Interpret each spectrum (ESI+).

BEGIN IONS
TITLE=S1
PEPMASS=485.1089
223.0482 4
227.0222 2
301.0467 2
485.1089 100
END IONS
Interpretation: Reads as siloxane background ion. This scan alone may not settle the call. It comes off at 5.8 min.

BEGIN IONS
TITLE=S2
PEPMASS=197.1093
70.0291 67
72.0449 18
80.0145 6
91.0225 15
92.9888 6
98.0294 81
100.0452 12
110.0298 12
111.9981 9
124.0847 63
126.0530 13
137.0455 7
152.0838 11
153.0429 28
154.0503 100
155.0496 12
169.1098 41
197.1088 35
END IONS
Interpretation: No annotation. It comes off at 5.3 min.

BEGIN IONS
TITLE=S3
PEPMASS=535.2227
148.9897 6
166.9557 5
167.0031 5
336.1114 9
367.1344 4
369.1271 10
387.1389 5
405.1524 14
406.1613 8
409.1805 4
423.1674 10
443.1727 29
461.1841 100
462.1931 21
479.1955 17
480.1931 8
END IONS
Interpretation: Tentative formulas, best first: C21H41N2NaO8PS+ 0.64. The first would be C21H41N2O8PS as [M+Na]+. Assuming C21H41N2NaO8PS+: fragment formulas: 479.1955 C18H37N2NaO7PS+, 461.1841 C18H35N2NaO6PS+, 443.1727 C18H33N2NaO5PS+, 423.1674 C15H33N2NaO6PS+, 387.1389 C18H28O5PS+, 166.9557 C3H4O4PS+. It comes off at 4.8 min.

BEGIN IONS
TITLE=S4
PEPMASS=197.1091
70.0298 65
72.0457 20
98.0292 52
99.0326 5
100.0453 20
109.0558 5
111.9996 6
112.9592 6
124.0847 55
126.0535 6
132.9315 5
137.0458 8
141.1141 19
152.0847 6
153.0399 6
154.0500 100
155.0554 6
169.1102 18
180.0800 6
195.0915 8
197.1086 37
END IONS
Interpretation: No annotation. It comes off at 4.8 min.

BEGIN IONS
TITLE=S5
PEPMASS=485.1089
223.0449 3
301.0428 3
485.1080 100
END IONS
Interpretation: Reads as siloxane background ion. This scan alone may not settle the call. It comes off at 5.8 min.

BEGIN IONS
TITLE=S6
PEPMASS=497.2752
235.0322 5
385.1419 5
441.2119 30 C23H29N4O5+
442.2125 15
497.2747 100 C27H37N4O5+ precursor
END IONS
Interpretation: Ion formula probably C27H37N4O5+. This scan alone may not settle the call. It comes off at 5.9 min.

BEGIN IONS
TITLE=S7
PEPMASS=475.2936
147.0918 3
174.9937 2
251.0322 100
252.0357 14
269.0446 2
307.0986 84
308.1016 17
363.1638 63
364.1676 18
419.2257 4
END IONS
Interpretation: Ion formula probably C26H35N8O+. Another ion of the same compound would help confirm this. Some main peaks are unassigned, so the spectrum may be mixed. It comes off at 5.7 min.

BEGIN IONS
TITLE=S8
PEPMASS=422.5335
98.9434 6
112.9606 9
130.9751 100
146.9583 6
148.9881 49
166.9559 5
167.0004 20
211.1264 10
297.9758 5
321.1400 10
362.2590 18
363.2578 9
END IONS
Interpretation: Reads as inorganic or metal-containing ion. This scan alone may not settle the call. It comes off at 5.3 min.

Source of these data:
MS platform: impact HD
Run details: run type: pooled QC
Dataset: Human Skin Microbiome Isolates
Tags: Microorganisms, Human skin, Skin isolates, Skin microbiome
